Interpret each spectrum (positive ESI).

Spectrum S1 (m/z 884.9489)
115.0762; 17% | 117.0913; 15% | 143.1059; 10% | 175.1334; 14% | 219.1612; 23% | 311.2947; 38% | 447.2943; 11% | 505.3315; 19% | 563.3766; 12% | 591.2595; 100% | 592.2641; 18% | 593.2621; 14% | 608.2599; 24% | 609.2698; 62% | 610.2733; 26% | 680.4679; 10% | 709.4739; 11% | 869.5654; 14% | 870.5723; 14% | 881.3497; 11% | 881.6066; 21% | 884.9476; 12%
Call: Small ions: 117.0913 C6H13O2+. No confident formula. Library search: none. Retention time: 10.9 min.

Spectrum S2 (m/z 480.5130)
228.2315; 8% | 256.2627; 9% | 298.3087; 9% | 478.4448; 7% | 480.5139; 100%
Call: Tentative composition C32H66NO+. Retention time: 10.7 min.
Peak formulas, by exact mass: 480.5139 precursor; 256.2627 C16H34NO+; 228.2315 C14H30NO+
Ranked candidates for C32H65NO [M+H]+: 0.30 N-hexadecylhexadecanamide, CCCCCCCCCCCCCCCCNC(=O)CCCCCCCCCCCCCCC; 0.13 N-octadecyltetradecanamide, CCCCCCCCCCCCCCCCCCNC(=O)CCCCCCCCCCCCC; 0.57 something else

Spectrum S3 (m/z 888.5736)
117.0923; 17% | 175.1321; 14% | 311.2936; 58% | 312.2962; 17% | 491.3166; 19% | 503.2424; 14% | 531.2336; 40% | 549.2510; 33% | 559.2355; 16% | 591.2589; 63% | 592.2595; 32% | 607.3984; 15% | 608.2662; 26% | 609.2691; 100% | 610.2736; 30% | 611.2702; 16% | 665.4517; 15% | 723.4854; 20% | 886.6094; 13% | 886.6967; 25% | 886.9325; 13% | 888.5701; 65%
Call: Tentative composition C55H75N4O6+. The selected precursor is its M+1 isotope peak. Retention time: 10.9 min.

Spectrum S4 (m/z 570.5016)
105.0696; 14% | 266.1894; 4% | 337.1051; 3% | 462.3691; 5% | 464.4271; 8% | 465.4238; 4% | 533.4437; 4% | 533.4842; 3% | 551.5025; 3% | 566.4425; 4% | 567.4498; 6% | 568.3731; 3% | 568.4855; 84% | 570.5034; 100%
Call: Small ions: 105.0696 C8H9+. Ranked ion formulas (unconfirmed): C41H64N+ (score 0.12, explains 51%). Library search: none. Retention time: 10.3 min.

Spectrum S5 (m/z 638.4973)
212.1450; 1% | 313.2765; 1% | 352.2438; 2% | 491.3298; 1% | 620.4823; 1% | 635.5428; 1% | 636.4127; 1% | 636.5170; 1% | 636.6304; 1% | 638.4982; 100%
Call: The ion is C35H69NNaO7+. Another ion of the same compound would help confirm this. Retention time: 10.3 min.

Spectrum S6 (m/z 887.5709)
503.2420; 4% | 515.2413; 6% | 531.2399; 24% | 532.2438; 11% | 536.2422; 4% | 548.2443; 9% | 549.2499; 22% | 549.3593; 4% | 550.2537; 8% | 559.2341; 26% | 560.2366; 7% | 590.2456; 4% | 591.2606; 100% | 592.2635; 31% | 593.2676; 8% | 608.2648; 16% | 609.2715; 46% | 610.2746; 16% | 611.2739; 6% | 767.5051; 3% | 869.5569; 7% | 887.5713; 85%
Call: Tentative composition C55H75N4O6+. A better scan would help confirm this. Retention time: 11.1 min.
Peak formulas, by exact mass: 887.5713 precursor; 869.5569 C55H73N4O5+ loss of H2O; 609.2715 C35H37N4O6+; 608.2648 C35H36N4O6+•; 591.2606 C35H35N4O5+; 559.2341 C34H31N4O4+; 549.2499 C33H33N4O4+; 548.2443 C35H34NO5+; 536.2422 C34H34NO5+; 531.2399 C33H31N4O3+
Ranked candidates for C55H74N4O6 [M+H]+: 0.15 Bacteriochlorophyll B, CC=C1c2cc3[nH]c4c(c3C)C(=O)C(C(=O)OC)c4c3nc(cc4[nH]c(cc(n2)C1C)c(C(C)=O)c4C)C(C)C3CCC(=O)OCC=C(C)CCCC(C)CCCC(C)CCCC(C)C; 0.85 something else

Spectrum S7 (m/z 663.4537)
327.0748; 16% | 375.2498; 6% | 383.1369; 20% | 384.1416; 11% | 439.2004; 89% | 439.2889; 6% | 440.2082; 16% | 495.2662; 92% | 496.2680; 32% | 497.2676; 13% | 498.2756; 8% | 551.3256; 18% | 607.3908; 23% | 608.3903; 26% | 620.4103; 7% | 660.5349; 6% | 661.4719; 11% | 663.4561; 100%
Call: Tentative composition C42H64O4P+. A better scan would help confirm this. Retention time: 11.2 min.

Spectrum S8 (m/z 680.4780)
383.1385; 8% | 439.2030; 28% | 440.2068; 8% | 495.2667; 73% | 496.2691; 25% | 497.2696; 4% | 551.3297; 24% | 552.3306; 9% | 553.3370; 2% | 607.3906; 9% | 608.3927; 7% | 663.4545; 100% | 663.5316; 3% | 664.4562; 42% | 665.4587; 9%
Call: [M+NH4]+ of C42H63O4P, probably Tris(2,4-di-tert-butylphenyl)phosphate, CC(C)(C)c1ccc(OP(=O)(Oc2ccc(C(C)(C)C)cc2C(C)(C)C)Oc2ccc(C(C)(C)C)cc2C(C)(C)C)c(C(C)(C)C)c1. Retention time: 11.2 min.
Peak formulas, by exact mass: 663.4545 C42H64O4P+ loss of NH3; 607.3906 C38H56O4P+ loss of C4H11N; 551.3297 C34H48O4P+ loss of C8H19N; 495.2667 C30H40O4P+ loss of C12H27N; 439.2030 C26H32O4P+
Ranked candidates for C42H63O4P [M+NH4]+: 0.83 Tris(2,4-di-tert-butylphenyl)phosphate, CC(C)(C)c1ccc(OP(=O)(Oc2ccc(C(C)(C)C)cc2C(C)(C)C)Oc2ccc(C(C)(C)C)cc2C(C)(C)C)c(C(C)(C)C)c1; 0.17 something else

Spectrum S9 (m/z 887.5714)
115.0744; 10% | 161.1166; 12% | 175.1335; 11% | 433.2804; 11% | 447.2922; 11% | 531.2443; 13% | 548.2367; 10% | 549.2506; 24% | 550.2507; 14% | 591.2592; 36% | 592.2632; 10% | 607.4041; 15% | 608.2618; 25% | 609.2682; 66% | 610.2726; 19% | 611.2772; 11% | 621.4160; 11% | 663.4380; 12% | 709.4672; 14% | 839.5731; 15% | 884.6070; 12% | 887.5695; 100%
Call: Tentative composition C55H75N4O6+. A better scan would help confirm this. Retention time: 10.8 min.
Peak formulas, by exact mass: 887.5695 precursor; 709.4672 C44H61N4O4+ loss of C11H14O2; 609.2682 C35H37N4O6+; 608.2618 C35H36N4O6+•; 607.4041 C44H51N2+; 591.2592 C35H35N4O5+; 549.2506 C33H33N4O4+; 447.2922 C33H37N+•; 433.2804 C23H37N4O4+; 175.1335 C9H19O3+; 161.1166 C8H17O3+
Ranked candidates for C55H74N4O6 [M+H]+: 0.15 Bacteriochlorophyll B, CC=C1c2cc3[nH]c4c(c3C)C(=O)C(C(=O)OC)c4c3nc(cc4[nH]c(cc(n2)C1C)c(C(C)=O)c4C)C(C)C3CCC(=O)OCC=C(C)CCCC(C)CCCC(C)CCCC(C)C; 0.85 something else

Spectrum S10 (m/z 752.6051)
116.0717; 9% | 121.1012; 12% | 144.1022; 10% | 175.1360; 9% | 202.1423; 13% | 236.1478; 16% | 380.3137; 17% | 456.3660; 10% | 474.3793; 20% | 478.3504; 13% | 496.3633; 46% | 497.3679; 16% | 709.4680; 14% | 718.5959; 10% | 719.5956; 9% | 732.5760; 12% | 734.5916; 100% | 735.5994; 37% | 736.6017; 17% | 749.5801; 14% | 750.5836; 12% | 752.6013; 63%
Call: Tentative composition C44H82NO8+. Retention time: 10.3 min.
Peak formulas, by exact mass: 752.6013 precursor; 735.5994 C44H81NO7+•; 734.5916 C44H80NO7+ loss of H2O; 496.3633 C28H50NO6+; 474.3793 C26H52NO6+; 144.1022 C7H14NO2+; 121.1012 C9H13+

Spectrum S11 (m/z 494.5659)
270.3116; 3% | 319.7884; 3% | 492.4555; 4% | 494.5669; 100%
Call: Tentative composition C34H72N+. Retention time: 11.0 min.

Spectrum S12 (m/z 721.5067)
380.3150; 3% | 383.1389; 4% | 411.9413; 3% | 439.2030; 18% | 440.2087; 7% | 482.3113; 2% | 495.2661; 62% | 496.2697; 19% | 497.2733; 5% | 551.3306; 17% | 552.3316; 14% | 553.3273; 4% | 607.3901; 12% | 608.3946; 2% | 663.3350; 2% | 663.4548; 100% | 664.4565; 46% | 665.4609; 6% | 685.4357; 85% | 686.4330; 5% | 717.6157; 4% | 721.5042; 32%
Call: Tentative composition C44H70N2O4P+. Another ion of the same compound would help confirm this. Retention time: 11.3 min.
Peak formulas, by exact mass: 721.5042 precursor; 663.4548 C42H64O4P+ loss of C2H6N2; 607.3901 C38H56O4P+ loss of C6H14N2; 551.3306 C34H48O4P+ loss of C10H22N2; 495.2661 C30H40O4P+; 439.2030 C26H32O4P+

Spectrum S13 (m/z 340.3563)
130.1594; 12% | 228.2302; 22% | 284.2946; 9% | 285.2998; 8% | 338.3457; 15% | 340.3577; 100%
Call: Tentative composition C22H46NO+. A better scan would help confirm this. Retention time: 10.6 min.

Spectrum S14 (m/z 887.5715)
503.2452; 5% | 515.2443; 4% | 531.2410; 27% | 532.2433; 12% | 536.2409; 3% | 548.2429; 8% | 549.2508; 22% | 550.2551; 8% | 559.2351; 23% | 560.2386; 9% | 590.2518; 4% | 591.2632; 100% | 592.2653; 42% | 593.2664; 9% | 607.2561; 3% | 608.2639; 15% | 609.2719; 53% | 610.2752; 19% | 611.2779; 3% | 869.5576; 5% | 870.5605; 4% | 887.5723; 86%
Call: Tentative composition C55H75N4O6+. Likely class: Tetrapyrroles and derivatives. A better scan would help confirm this. Retention time: 11.4 min.
Peak formulas, by exact mass: 887.5723 precursor; 869.5576 C55H73N4O5+ loss of H2O; 609.2719 C35H37N4O6+; 608.2639 C35H36N4O6+•; 591.2632 C37H37NO6+•; 559.2351 C34H31N4O4+; 549.2508 C33H33N4O4+; 548.2429 C35H34NO5+; 503.2452 C32H31N4O2+
Ranked candidates for C55H74N4O6 [M+H]+: 0.15 Bacteriochlorophyll B, CC=C1c2cc3[nH]c4c(c3C)C(=O)C(C(=O)OC)c4c3nc(cc4[nH]c(cc(n2)C1C)c(C(C)=O)c4C)C(C)C3CCC(=O)OCC=C(C)CCCC(C)CCCC(C)CCCC(C)C; 0.04 C=Cc1c(=CO)c2cc3nc(c4c5nc(cc6[nH]c(cc1[nH]2)c(C)c6CC)=C(C)C5=C(O)C4C(=O)OC)C(CCC(=O)OCC=C(C)CCCC(C)CCCC(C)CCCC(C)C)C3C; 0.81 something else

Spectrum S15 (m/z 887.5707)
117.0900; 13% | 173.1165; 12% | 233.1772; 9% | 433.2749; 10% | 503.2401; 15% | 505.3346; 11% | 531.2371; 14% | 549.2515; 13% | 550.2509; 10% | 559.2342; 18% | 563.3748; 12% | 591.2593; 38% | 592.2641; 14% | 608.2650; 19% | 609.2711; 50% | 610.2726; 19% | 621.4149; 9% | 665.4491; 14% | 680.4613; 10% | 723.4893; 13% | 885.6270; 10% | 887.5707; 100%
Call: Tentative composition C55H75N4O6+. Retention time: 10.8 min.
Peak formulas, by exact mass: 887.5707 precursor; 723.4893 C50H63N2O2+ loss of C5H12N2O4; 680.4613 C40H62N3O6+; 665.4491 C47H57N2O+; 609.2711 C35H37N4O6+; 608.2650 C35H36N4O6+•; 591.2593 C35H35N4O5+; 559.2342 C34H31N4O4+; 503.2401 C29H33N3O5+•; 433.2749 C29H37O3+; 233.1772 C15H23NO+•; 173.1165 C9H17O3+
Ranked candidates for C55H74N4O6 [M+H]+: 0.21 Bacteriochlorophyll B, CC=C1c2cc3[nH]c4c(c3C)C(=O)C(C(=O)OC)c4c3nc(cc4[nH]c(cc(n2)C1C)c(C(C)=O)c4C)C(C)C3CCC(=O)OCC=C(C)CCCC(C)CCCC(C)CCCC(C)C; 0.04 C=Cc1c2[nH]c(c1C)C=C1NC(=C3c4[nH]c(c(C)c4C(=O)C3C(=O)OC)C=c3[nH]c(c(C=O)c3CC)=C2)C(CCC(=O)OCC=C(C)CCCC(C)CCCC(C)CCCC(C)C)C1C; 0.75 something else

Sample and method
Species: Cyanobacteria
MS platform: maXis
Study: Cyanobacteria Plate 32 33 34
